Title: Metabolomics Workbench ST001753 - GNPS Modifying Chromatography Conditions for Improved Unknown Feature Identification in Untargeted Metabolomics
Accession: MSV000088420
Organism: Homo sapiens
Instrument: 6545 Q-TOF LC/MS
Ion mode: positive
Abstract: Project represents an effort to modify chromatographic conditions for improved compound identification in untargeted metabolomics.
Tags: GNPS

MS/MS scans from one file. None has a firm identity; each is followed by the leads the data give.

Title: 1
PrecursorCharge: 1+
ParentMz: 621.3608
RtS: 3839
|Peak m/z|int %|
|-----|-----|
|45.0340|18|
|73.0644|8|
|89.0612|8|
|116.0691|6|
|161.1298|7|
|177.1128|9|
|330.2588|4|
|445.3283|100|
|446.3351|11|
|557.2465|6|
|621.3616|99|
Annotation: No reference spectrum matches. No formula scored well. Neutral losses: C6H8O6 to 445.3283. Low-mass fragments fit 73.0644 C4H9O+, 45.0340 C2H5O+.

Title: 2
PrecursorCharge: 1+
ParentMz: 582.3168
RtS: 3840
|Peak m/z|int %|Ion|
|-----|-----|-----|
|60.0811|4|C3H10N+|
|86.0954|12|C5H12N+|
|104.1071|100|C5H14NO+|
|123.1157|7|C9H15+|
|165.1635|4|C12H21+|
|285.1205|4||
|297.1234|24||
|399.2524|5|C25H35O4+|
|406.2943|8|C24H40NO4+|
|523.2411|93|C25H41NaO8P+|
|524.2368|6|C24H40NNaO8P+|
|582.3165|48|C28H50NNaO8P+ (precursor)|
Annotation: A weak lead: PC 20:3, C28H50NO8P, [M+Na]+.

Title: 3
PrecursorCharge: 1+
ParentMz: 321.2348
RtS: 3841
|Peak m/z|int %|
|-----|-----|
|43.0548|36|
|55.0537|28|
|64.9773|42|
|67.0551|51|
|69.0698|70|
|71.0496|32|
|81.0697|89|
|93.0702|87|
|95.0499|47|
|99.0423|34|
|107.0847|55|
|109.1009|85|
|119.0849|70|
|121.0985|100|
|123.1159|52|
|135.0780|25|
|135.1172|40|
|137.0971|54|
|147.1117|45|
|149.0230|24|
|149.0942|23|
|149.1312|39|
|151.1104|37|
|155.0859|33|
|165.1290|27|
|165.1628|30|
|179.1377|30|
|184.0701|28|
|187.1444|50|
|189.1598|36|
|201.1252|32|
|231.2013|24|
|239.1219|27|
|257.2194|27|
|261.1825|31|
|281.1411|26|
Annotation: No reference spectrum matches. No formula scored well. Neutral losses: CH2O2 + H2O to 257.2194. Low-mass fragments fit 165.1628 C12H21+, 135.1172 C10H15+, 119.0849 C9H11+, 109.1009 C8H13+, 107.0847 C8H11+, 93.0702 C7H9+, 81.0697 C6H9+, 71.0496 C4H7O+, 69.0698 C5H9+, 55.0537 C4H7+.

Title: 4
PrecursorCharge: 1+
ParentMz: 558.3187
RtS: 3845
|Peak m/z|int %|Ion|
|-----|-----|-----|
|74.0963|4|C4H12N+|
|104.1073|100|C5H14NO+|
|125.0012|4||
|129.0522|4||
|184.0725|36|C5H15NO4P+|
|382.2636|7||
|540.3099|9||
|558.3186|77|C28H49NO8P+ (precursor)|
Annotation: A weak lead: LPC 20:5;O, C28H48NO8P, [M+H]+.

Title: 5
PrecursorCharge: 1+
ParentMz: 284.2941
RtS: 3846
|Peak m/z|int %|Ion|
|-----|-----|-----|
|44.0505|12||
|55.0550|11|C4H7+|
|69.0691|15|C5H9+|
|83.0861|10|C6H11+|
|95.0854|4|C7H11+|
|109.1008|8|C8H13+|
|266.2828|100|C18H36N+|
Annotation: Likely formula C18H37NO ([M+H]+, ion C18H38NO+).

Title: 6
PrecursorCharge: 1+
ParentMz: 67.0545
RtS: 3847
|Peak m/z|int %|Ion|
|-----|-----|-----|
|40.0196|29||
|41.0392|100|C3H5+|
|51.0231|29|C4H3+|
|65.0390|58||
|67.0546|94|C5H7+ (precursor)|
Annotation: Ion formula probably C5H7+.

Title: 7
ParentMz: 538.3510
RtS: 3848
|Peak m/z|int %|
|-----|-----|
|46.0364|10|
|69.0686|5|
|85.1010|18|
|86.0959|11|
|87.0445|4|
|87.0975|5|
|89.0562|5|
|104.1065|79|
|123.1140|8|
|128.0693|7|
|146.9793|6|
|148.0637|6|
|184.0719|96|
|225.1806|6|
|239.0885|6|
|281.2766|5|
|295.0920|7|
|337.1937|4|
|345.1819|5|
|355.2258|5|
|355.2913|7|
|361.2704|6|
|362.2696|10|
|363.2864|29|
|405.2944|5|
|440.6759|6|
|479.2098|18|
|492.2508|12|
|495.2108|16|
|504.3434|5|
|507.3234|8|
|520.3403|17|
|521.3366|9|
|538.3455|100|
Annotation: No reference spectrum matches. No formula scored well. Neutral losses: H2O to 520.3403. Low-mass fragments fit 104.1065 C5H14NO+, 86.0959 C5H12N+, 85.1010 C6H13+.

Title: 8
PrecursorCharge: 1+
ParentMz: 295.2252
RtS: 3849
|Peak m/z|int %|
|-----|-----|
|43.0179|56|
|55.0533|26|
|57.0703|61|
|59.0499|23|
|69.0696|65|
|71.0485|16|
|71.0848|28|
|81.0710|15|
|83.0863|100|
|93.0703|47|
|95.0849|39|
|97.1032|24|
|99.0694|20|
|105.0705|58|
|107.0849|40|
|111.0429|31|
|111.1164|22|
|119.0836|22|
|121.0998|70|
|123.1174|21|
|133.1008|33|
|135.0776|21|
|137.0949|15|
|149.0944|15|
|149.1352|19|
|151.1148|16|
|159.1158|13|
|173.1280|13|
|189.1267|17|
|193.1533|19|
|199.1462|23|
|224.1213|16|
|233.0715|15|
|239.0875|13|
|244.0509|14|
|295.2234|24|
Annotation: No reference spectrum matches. No formula scored well. Low-mass fragments fit 133.1008 C10H13+, 111.1164 C8H15+, 107.0849 C8H11+, 95.0849 C7H11+, 93.0703 C7H9+, 71.0848 C5H11+, 69.0696 C5H9+, 57.0703 C4H9+, 43.0179 C2H3O+.

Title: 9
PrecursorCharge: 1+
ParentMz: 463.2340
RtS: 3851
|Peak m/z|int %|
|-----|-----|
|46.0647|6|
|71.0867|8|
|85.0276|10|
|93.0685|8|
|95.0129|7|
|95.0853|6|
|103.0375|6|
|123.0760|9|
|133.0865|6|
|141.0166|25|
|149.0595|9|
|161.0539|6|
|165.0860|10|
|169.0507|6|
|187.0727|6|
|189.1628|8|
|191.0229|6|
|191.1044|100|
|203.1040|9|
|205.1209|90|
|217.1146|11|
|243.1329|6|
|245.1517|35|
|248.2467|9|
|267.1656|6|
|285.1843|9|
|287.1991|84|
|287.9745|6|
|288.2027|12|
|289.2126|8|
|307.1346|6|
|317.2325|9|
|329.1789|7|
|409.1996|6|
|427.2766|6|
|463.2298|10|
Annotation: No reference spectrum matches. No formula scored well. Low-mass fragments fit 169.0507 C9H5N4+, 95.0853 C7H11+, 95.0129 C5H3O2+, 85.0276 C4H5O2+, 46.0647 C2H8N+.

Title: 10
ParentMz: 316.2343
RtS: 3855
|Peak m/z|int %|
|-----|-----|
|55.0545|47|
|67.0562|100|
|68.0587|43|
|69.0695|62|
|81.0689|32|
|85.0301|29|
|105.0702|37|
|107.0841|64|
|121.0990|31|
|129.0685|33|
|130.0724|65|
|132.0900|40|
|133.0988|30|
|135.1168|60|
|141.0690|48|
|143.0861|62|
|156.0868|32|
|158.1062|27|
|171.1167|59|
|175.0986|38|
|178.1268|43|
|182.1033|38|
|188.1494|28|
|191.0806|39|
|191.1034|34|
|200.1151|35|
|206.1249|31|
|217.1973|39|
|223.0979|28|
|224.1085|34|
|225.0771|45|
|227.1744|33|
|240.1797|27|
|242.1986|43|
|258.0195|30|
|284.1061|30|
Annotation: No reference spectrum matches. No formula scored well. Low-mass fragments fit 135.1168 C10H15+, 105.0702 C8H9+, 69.0695 C5H9+, 55.0545 C4H7+.

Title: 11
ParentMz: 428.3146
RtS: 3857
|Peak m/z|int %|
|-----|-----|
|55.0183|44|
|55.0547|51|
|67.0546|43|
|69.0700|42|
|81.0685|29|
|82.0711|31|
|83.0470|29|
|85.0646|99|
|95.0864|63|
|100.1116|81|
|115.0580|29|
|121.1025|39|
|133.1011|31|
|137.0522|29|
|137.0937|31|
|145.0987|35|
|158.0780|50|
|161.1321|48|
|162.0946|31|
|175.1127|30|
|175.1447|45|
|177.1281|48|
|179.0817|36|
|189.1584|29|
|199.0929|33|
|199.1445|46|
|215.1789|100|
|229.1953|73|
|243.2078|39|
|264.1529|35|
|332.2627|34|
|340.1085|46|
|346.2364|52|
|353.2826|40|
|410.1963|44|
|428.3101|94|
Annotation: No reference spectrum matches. Tentative formulas, best first: C27H42NO3+ (58% of fragment height). Top candidate: [M+H]+ of C27H41NO3. If C27H42NO3+: fragment formulas: 353.2826 C25H37O+, 346.2364 C21H32NO3+, 229.1953 C17H25+, 215.1789 C16H23+, 161.1321 C12H17+, 133.1011 C10H13+, 100.1116 C6H14N+, 85.0646 C5H9O+, 69.0700 C5H9+, 67.0546 C5H7+, 55.0547 C4H7+, 55.0183 C3H3O+. Neutral losses: C2H5NO2 to 353.2826.

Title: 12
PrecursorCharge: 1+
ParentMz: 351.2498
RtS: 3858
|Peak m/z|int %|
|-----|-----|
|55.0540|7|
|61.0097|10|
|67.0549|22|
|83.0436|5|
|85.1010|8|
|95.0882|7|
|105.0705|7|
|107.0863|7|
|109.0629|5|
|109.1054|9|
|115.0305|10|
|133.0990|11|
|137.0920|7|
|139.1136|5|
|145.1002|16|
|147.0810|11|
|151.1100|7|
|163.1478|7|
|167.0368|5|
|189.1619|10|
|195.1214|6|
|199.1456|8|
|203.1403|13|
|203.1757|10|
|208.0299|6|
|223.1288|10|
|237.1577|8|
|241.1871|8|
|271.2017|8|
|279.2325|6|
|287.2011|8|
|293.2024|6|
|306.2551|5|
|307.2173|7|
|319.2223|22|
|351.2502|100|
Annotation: Ion formula probably C19H36NaO4+.

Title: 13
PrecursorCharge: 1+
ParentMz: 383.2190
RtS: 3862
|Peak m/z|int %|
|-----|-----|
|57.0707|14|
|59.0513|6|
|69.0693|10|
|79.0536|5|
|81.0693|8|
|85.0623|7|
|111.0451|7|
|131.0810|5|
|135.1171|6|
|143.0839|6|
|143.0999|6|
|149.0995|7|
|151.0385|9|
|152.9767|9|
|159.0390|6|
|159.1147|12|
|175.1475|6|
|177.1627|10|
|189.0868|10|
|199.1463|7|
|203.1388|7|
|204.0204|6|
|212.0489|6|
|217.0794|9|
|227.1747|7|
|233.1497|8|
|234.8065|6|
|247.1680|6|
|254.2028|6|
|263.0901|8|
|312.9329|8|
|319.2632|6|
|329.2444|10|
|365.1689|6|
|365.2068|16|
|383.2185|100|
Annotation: Ion formula probably C22H32NaO4+.

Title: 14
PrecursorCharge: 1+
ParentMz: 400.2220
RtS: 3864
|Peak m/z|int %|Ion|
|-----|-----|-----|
|46.0643|5|C2H8N+|
|57.0687|6||
|60.0795|4||
|74.0954|11|C4H12N+|
|85.0270|17||
|86.0307|8||
|95.0841|7||
|97.0657|9||
|113.9636|7||
|120.9658|100||
|121.1006|8|C9H13+|
|135.8660|6||
|138.0916|4|C8H12NO+|
|146.1049|5||
|147.1173|9|C11H15+|
|149.0595|4|C9H9O2+|
|152.0138|8||
|199.1437|6||
|203.8020|5||
|232.1376|4||
|258.0933|4||
|262.2502|27|C16H33NNa+|
|279.1212|7||
|283.2787|4||
|284.2319|7||
|302.2444|94|C18H33NNaO+|
|306.1809|5||
|319.2620|5||
|320.2508|6||
|341.2611|4||
|354.1937|5||
|355.2816|6||
|364.1647|4||
|364.2594|6||
|400.2227|7|C18H36NNaO5P+ (precursor)|
Annotation: Ion formula probably C18H36NNaO5P+.

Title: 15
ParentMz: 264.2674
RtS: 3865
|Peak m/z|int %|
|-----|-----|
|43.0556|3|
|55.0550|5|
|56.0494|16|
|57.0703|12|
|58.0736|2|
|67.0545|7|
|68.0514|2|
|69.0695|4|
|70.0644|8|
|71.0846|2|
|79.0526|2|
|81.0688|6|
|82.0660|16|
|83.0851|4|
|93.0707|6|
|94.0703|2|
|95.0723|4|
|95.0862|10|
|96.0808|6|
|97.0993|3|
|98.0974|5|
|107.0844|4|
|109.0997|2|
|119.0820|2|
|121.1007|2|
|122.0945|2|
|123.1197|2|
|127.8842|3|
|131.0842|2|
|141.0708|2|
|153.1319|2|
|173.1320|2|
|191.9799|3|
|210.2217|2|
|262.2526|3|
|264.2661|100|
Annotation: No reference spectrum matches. No formula scored well. Low-mass fragments fit 121.1007 C9H13+, 96.0808 C6H10N+, 83.0851 C6H11+, 70.0644 C4H8N+, 69.0695 C5H9+, 67.0545 C5H7+, 57.0703 C4H9+, 56.0494 C3H6N+.

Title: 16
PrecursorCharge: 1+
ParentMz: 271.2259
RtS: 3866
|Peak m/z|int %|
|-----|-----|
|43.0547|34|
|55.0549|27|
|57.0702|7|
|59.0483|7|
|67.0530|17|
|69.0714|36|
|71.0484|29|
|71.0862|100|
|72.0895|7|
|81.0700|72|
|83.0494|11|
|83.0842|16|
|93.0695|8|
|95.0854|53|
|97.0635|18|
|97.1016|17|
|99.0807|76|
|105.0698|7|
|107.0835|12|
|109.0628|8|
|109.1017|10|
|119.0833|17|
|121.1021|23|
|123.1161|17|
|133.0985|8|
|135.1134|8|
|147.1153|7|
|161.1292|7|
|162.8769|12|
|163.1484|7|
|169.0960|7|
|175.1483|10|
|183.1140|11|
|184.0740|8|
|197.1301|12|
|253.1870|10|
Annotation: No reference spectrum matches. No formula scored well. Low-mass fragments fit 123.1161 C9H15+, 99.0807 C6H11O+, 97.1016 C7H13+, 95.0854 C7H11+, 83.0494 C5H7O+, 81.0700 C6H9+, 59.0483 C3H7O+, 57.0702 C4H9+, 43.0547 C3H7+.
